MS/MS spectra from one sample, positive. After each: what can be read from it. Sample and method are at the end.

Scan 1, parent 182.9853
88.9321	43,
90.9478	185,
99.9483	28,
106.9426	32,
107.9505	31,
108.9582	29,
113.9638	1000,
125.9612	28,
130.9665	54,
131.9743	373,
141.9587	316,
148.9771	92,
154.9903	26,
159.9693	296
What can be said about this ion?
Reads as inorganic or metal-containing ion. tR 4.9 min.

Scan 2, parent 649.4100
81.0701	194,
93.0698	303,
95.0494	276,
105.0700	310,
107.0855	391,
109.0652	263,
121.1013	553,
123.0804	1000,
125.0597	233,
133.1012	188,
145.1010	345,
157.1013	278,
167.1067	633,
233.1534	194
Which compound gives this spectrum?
Best ion formula, uncertain: C40H57O7+. tR 4.9 min.
Annotated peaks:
  81.0701 C6H9+
  93.0698 C7H9+
  95.0494 C6H7O+
  105.0700 C8H9+
  107.0855 C8H11+
  109.0652 C7H9O+
  121.1013 C9H13+
  123.0804 C8H11O+
  125.0597 C7H9O2+
  133.1012 C10H13+
  145.1010 C11H13+
  157.1013 C12H13+
  167.1067 C10H15O2+
  233.1534 C15H21O2+

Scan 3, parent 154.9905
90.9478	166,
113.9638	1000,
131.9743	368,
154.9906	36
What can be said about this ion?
Reads as inorganic or metal-containing ion. tR 5.0 min.

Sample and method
Source: Cucumis melo
Mass spectrometer: q-exactive
Material: leaf
Time: 45 days plant
Treatment: untreated seeds (control)
Title: Bacterized plants 2 - control and 3610
